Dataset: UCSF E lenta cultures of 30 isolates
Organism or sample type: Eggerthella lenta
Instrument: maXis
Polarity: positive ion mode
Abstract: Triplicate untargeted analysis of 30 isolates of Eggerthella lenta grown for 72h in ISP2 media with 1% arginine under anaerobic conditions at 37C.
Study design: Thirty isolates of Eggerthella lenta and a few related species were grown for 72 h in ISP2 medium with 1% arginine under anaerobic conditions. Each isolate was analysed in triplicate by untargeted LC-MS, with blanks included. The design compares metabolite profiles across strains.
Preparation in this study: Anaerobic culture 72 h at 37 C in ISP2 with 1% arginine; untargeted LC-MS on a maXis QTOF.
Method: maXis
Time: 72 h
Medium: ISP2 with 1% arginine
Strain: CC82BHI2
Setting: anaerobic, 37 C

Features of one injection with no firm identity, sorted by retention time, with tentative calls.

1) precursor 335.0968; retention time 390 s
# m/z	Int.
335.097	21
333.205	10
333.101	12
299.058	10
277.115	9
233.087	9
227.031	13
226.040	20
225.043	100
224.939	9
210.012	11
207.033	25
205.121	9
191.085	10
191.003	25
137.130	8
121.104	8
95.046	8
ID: Reads as siloxane background ion. This scan alone may not settle the call. Confidence 0.93.

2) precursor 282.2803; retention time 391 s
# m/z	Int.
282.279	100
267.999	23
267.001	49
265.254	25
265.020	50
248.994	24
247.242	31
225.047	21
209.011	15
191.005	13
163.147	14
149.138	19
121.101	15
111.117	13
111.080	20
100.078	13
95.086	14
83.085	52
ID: Ion formula probably C18H36NO+.

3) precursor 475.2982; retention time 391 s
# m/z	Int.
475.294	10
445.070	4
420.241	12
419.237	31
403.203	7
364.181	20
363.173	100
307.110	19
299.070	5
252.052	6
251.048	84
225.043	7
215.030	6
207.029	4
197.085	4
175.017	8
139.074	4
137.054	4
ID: C28H44O4P+; most likely C28H43O4P as [M+H]+. No structure assigned. Likely class: Organic phosphoric acids and derivatives. Confidence 0.85.
Assigned peaks: 475.294: precursor; 419.237: C24H36O4P+ (C4H8 lost); 403.203: C23H32O4P+ (C5H12 lost); 364.181: C20H29O4P+•; 363.173: C20H28O4P+; 307.110: C16H20O4P+; 251.048: C12H12O4P+; 175.017: C6H8O4P+
Structure candidates for C28H43O4P [M+H]+, most likely first: bis(2,4-ditert-butylphenyl) hydrogen phosphate, CC(C)(C)c1ccc(OP(=O)(O)Oc2ccc(C(C)(C)C)cc2C(C)(C)C)c(C(C)(C)C)c1, p=0.30; bis(2,6-ditert-butylphenyl) hydrogen phosphate, CC(C)(C)c1cccc(C(C)(C)C)c1OP(=O)(O)Oc1c(C(C)(C)C)cccc1C(C)(C)C, p=0.07; CC(C)(C)CC(C)(C)c1ccc(OP(=O)(O)Oc2ccc(C(C)(C)CC(C)(C)C)cc2)cc1, p=0.04; bis(3,5-ditert-butylphenyl) hydrogen phosphate, CC(C)(C)c1cc(OP(=O)(O)Oc2cc(C(C)(C)C)cc(C(C)(C)C)c2)cc(C(C)(C)C)c1, p=0.03; none of these, p=0.56

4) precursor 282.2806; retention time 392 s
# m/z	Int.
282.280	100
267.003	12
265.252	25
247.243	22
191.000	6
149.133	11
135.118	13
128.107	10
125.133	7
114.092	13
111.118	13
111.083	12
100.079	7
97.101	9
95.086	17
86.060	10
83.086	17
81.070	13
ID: Ion formula C18H36NO+; adduct and structure open. Confidence 0.99.
Assigned peaks: 282.280: precursor; 247.243: C18H31+ (H2O + NH3 lost); 149.133: C11H17+; 135.118: C10H15+; 128.107: C7H14NO+; 125.133: C9H17+; 114.092: C6H12NO+; 111.118: C8H15+; 97.101: C7H13+; 95.086: C7H11+; 86.060: C4H8NO+; 83.086: C6H11+; 81.070: C6H9+

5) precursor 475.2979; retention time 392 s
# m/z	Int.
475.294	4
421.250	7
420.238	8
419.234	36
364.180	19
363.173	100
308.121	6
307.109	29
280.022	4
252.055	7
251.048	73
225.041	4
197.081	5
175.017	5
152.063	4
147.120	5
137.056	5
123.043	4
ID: C28H44O4P+; most likely C28H43O4P as [M+H]+. No structure assigned. Likely class: Organic phosphoric acids and derivatives. Confidence 0.86.
Assigned peaks: 475.294: precursor; 421.250: C24H38O4P+ (C4H6 lost); 419.234: C24H36O4P+ (C4H8 lost); 364.180: C20H29O4P+•; 363.173: C20H28O4P+; 307.109: C16H20O4P+; 251.048: C12H12O4P+
Structure candidates for C28H43O4P [M+H]+, most likely first: bis(2,4-ditert-butylphenyl) hydrogen phosphate, CC(C)(C)c1ccc(OP(=O)(O)Oc2ccc(C(C)(C)C)cc2C(C)(C)C)c(C(C)(C)C)c1, p=0.30; bis(2,6-ditert-butylphenyl) hydrogen phosphate, CC(C)(C)c1cccc(C(C)(C)C)c1OP(=O)(O)Oc1c(C(C)(C)C)cccc1C(C)(C)C, p=0.07; CC(C)(C)CC(C)(C)c1ccc(OP(=O)(O)Oc2ccc(C(C)(C)CC(C)(C)C)cc2)cc1, p=0.04; bis(3,5-ditert-butylphenyl) hydrogen phosphate, CC(C)(C)c1cc(OP(=O)(O)Oc2cc(C(C)(C)C)cc(C(C)(C)C)c2)cc(C(C)(C)C)c1, p=0.03; none of these, p=0.56

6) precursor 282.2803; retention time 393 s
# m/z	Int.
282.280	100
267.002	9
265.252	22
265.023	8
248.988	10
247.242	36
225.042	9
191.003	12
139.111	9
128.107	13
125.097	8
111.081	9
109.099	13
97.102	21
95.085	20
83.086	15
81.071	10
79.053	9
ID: Likely the lipid FA 18:1 amide (C18H35NO, [M+H]+).

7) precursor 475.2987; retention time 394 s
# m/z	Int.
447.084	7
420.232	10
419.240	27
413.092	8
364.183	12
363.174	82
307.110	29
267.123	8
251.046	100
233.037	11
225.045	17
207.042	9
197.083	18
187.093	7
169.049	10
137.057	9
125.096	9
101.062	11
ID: Ion formula probably C28H44O4P+. This scan alone may not settle the call. Confidence 0.87.
Assigned peaks: 364.183: C20H29O4P+•; 363.174: C20H28O4P+; 307.110: C16H20O4P+; 251.046: C12H12O4P+; 233.037: C12H10O3P+; 125.096: C8H13O+
Structure candidates for C28H43O4P [M+H]+, most likely first: CC(C)(C)CC(C)(C)c1ccc(OP(=O)(O)Oc2ccc(C(C)(C)CC(C)(C)C)cc2)cc1, p=0.16; bis(4-tert-butylphenyl) 2-ethylhexyl phosphate, CCCCC(CC)COP(=O)(Oc1ccc(C(C)(C)C)cc1)Oc1ccc(C(C)(C)C)cc1, p=0.10; bis(4-octylphenyl) hydrogen phosphate, CCCCCCCCc1ccc(OP(=O)(O)Oc2ccc(CCCCCCCC)cc2)cc1, p=0.07; bis(2,4-ditert-butylphenyl) hydrogen phosphate, CC(C)(C)c1ccc(OP(=O)(O)Oc2ccc(C(C)(C)C)cc2C(C)(C)C)c(C(C)(C)C)c1, p=0.04; none of these, p=0.63

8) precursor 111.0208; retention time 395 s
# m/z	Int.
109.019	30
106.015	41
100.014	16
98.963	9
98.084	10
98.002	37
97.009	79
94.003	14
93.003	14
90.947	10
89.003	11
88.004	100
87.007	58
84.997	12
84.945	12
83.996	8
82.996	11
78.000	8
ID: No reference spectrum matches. No formula scored well.

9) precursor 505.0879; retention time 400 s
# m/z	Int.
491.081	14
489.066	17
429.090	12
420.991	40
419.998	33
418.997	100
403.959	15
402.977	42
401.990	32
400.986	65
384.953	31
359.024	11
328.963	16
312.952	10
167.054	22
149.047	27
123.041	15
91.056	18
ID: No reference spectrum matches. No formula scored well.

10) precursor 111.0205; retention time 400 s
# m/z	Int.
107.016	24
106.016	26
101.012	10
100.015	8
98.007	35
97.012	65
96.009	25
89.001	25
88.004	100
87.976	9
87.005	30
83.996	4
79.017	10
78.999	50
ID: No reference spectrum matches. No formula scored well. Low-mass fragments fit 96.009 C4H2NO2+.

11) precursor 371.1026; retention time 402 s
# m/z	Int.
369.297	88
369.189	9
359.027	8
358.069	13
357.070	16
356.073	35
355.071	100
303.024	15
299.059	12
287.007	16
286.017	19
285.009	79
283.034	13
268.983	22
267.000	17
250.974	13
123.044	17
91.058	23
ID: Reads as siloxane background ion. Confidence 0.95.

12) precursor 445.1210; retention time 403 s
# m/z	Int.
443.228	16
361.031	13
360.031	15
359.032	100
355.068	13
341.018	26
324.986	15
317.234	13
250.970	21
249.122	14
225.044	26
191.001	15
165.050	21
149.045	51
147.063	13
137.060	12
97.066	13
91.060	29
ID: Ion formula probably C20H26KN2O5S+. This scan alone may not settle the call.

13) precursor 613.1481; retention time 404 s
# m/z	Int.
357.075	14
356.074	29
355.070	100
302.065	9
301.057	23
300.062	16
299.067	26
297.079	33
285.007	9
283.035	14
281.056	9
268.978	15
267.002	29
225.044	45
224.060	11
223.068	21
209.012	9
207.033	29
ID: Reads as siloxane background ion. Confidence 0.95.

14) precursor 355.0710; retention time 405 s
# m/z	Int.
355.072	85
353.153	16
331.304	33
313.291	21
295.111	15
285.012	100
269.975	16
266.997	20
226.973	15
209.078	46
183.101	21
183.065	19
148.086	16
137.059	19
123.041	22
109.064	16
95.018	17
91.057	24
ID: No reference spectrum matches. No formula scored well.

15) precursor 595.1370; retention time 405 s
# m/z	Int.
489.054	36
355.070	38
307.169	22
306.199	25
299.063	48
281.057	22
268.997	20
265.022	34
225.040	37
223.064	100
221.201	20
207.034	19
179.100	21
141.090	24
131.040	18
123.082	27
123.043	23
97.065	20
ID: Reads as siloxane background ion. This scan alone may not settle the call. Confidence 0.93.

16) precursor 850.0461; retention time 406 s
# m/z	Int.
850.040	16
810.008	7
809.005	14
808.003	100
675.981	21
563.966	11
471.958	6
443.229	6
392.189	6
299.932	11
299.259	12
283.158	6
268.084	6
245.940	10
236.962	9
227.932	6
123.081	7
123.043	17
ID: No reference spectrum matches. No formula scored well. Mass differences fit C3H6 to 808.003. Low-mass fragments fit 123.081 C8H11O+.

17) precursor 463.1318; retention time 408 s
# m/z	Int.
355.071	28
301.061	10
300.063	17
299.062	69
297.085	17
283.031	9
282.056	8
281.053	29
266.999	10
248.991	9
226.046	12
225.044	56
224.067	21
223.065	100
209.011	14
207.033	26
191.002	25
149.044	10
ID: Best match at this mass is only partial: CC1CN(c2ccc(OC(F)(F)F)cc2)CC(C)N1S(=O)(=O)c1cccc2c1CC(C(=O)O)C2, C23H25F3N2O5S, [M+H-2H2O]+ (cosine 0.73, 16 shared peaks). No formula scored well.

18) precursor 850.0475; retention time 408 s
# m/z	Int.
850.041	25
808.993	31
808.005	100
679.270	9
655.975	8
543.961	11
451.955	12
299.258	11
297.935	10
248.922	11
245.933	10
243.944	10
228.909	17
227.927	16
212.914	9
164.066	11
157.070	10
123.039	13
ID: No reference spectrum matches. No formula scored well. Mass differences fit C3H6 to 808.005.

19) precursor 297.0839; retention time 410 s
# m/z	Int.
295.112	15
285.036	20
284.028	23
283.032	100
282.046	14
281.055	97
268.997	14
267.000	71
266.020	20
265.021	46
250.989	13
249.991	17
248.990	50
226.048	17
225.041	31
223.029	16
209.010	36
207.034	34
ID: Ion formula probably C12H13F3N2NaO2+. This scan alone may not settle the call. Much of the strong signal is not assigned to this ion.

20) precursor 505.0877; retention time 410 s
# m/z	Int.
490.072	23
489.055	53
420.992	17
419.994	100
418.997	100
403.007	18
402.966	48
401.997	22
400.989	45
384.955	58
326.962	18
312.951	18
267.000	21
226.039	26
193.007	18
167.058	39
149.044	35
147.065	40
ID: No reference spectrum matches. No formula scored well.

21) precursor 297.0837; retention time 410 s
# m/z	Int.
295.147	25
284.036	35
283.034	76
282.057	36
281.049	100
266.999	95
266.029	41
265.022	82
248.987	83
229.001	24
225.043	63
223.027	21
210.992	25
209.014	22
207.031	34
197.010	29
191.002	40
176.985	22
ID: Ion formula probably C12H13F3N2NaO2+. This scan alone may not settle the call. Much of the strong signal is not assigned to this ion.

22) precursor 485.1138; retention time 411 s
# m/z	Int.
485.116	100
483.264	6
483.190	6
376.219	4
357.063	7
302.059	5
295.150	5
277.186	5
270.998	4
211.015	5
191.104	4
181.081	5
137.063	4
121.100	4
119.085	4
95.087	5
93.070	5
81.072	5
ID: Ion formula probably C23H21F3N2NaO3S+. Another ion of the same compound would help confirm this. Confidence 0.75.
Assigned peaks: 485.116: precursor; 137.063: C5H13O2S+; 119.085: C9H11+; 95.087: C7H11+

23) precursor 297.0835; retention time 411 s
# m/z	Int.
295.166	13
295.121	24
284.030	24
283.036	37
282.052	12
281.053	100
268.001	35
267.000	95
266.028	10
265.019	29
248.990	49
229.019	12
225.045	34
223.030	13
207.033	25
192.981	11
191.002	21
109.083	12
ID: Ion formula probably C12H13F3N2NaO2+. This scan alone may not settle the call. Much of the strong signal is not assigned to this ion.

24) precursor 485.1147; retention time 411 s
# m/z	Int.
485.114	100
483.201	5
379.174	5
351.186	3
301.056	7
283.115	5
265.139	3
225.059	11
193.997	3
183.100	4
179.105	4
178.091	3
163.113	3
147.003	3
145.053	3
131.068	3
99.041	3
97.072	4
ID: Ion formula probably C23H21F3N2NaO3S+. Another ion of the same compound would help confirm this. Confidence 0.64.
Assigned peaks: 485.114: precursor; 225.059: C11H13O3S+; 178.091: C7H16NO2S+

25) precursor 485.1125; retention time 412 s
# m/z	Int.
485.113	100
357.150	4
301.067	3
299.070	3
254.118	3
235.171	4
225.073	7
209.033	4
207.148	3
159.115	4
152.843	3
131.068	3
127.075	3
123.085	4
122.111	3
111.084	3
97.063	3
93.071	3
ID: Ion formula probably C23H21F3N2NaO3S+. Another ion of the same compound would help confirm this. Confidence 0.87.
Assigned peaks: 485.113: precursor; 357.150: C22H20F3O+; 131.068: C7H9F2+; 127.075: C7H11O2+; 97.063: C4H10NaO+
